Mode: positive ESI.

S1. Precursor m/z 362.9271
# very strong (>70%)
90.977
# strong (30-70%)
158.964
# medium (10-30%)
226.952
Reads as salt cluster ion (C5H5O10Na6+). Estimated probability 0.94. RT 9.4 min.

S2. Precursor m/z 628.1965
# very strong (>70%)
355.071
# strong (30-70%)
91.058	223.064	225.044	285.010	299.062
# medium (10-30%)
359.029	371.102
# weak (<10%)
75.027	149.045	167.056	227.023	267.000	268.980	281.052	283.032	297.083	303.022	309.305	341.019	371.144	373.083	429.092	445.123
Likely siloxane background ion. Estimated probability 0.95. RT 10.0 min.

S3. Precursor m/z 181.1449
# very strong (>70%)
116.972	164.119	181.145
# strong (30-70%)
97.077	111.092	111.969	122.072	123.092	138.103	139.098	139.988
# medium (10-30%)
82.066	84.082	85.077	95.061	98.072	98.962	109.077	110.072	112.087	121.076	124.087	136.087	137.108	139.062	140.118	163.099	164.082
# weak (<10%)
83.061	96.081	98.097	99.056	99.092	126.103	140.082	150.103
Precursor loses NH3 to 164.119, C3H6 to 139.098, C2H7N to 136.087, C3H9N to 122.072. Best ion formula, uncertain: C9H17N4+. Estimated probability 0.88. RT 11.1 min.

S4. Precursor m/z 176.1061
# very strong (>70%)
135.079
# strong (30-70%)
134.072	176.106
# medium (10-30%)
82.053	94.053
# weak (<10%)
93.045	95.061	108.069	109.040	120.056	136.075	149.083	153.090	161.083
Low-mass fragments fit 134.072 C7H8N3+. No formula scored well. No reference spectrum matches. RT 11.3 min.

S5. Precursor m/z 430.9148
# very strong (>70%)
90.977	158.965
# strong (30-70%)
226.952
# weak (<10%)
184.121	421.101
Reads as salt cluster ion (C6H6O12Na7+). Estimated probability 0.84. RT 10.4 min.

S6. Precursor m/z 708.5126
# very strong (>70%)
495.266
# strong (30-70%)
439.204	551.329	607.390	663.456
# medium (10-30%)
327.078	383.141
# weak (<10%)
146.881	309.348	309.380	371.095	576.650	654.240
Precursor loses C2H7N to 663.456. Ranked ion formulas (unconfirmed): C46H66N3O3+ (score 0.09, explains 82%). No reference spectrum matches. RT 10.4 min.

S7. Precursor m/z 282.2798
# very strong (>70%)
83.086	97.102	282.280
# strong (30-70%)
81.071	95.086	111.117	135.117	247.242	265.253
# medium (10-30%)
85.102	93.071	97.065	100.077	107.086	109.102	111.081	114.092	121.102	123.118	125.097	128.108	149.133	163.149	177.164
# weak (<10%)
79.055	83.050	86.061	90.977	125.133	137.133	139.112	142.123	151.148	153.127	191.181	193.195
Precursor loses NH3 to 265.253. Main product ions: 265.253 C18H33O+, 97.102 C7H13+, 95.086 C7H11+, 83.086 C6H11+. Tentatively the lipid FA 18:1 amide (C18H35NO, [M+H]+). Estimated probability 0.52. RT 8.3 min.

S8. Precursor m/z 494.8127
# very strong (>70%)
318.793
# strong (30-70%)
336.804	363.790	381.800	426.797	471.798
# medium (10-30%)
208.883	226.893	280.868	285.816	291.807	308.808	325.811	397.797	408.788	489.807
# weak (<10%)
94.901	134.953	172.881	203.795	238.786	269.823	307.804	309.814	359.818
Likely inorganic or metal-containing ion. Estimated probability 0.80. RT 11.1 min.

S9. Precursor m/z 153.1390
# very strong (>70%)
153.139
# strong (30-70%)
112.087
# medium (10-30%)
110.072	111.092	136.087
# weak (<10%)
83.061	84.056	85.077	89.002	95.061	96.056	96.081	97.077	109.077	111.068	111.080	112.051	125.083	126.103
Precursor loses C3H6 to 111.092, C5H8 to 85.077. The ion is C9H17N2+. This scan alone may not settle the call. RT 10.5 min.

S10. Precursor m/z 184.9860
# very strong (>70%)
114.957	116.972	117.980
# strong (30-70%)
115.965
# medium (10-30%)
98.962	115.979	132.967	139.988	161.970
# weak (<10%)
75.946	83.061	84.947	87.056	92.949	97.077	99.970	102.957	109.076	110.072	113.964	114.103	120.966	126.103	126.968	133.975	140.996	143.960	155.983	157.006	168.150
Likely inorganic or metal-containing ion. Estimated probability 0.80. RT 11.1 min.

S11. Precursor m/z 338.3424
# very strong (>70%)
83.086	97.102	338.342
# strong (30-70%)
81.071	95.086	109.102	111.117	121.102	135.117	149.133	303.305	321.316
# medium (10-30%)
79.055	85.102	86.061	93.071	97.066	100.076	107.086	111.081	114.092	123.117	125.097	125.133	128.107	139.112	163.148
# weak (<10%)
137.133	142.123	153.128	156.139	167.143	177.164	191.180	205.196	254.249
Precursor loses NH3 to 321.316. Likely formula C22H43NO ([M+H]+, ion C22H44NO+). Estimated probability 0.98. RT 10.5 min.

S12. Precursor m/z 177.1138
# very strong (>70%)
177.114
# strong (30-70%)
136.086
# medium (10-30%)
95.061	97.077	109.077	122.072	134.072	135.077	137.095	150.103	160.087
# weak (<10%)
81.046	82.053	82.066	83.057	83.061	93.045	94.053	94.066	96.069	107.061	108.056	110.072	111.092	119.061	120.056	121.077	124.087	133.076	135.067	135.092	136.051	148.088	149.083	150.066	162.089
Precursor loses NH3 to 160.087, HCN to 150.103, C3H6 to 135.067. Assigned ions: 150.103 C8H12N3+, 134.072 C7H8N3+, 109.077 C6H9N2+, 95.061 C5H7N2+. The ion is C9H13N4+. Estimated probability 1.00. RT 10.9 min.

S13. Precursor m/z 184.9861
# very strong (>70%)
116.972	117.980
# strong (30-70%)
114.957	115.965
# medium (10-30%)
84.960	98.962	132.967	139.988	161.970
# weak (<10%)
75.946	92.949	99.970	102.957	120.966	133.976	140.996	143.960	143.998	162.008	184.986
Likely inorganic or metal-containing ion. Estimated probability 0.80. RT 6.5 min.

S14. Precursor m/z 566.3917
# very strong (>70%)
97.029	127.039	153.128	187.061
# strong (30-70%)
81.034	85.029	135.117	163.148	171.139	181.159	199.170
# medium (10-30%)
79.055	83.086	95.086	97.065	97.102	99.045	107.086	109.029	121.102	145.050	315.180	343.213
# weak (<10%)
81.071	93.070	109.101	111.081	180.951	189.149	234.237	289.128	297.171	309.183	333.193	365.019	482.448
Best ion formula, uncertain: C28H56NO10+. Estimated probability 0.52. RT 6.5 min.

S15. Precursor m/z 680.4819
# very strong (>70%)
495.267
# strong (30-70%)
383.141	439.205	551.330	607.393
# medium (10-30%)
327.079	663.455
[M+NH4]+ of C42H63O4P, probably Tris(2,4-di-tert-butylphenyl)phosphate, CC(C)(C)c1ccc(OP(=O)(Oc2ccc(C(C)(C)C)cc2C(C)(C)C)Oc2ccc(C(C)(C)C)cc2C(C)(C)C)c(C(C)(C)C)c1. Estimated probability 0.84. RT 10.3 min.
Chance of each structure for C42H63O4P [M+NH4]+: Tris(2,4-di-tert-butylphenyl)phosphate, CC(C)(C)c1ccc(OP(=O)(Oc2ccc(C(C)(C)C)cc2C(C)(C)C)Oc2ccc(C(C)(C)C)cc2C(C)(C)C)c(C(C)(C)C)c1: 0.84; none of these: 0.16

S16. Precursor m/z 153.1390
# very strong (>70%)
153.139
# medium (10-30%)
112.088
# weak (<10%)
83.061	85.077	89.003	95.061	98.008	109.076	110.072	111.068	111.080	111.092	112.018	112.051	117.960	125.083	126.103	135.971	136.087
Precursor loses C3H6 to 111.092, C5H8 to 85.077. The ion is C9H17N2+. This scan alone may not settle the call. RT 10.0 min.

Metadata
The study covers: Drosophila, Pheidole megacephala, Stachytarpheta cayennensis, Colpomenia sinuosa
Acquired on: Q Exactive
Material: insect
Extract: methanol-water (4:1)
Method: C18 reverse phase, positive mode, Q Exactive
Latitude and longitude as deposited: 21.62 N, 158.02 W
Data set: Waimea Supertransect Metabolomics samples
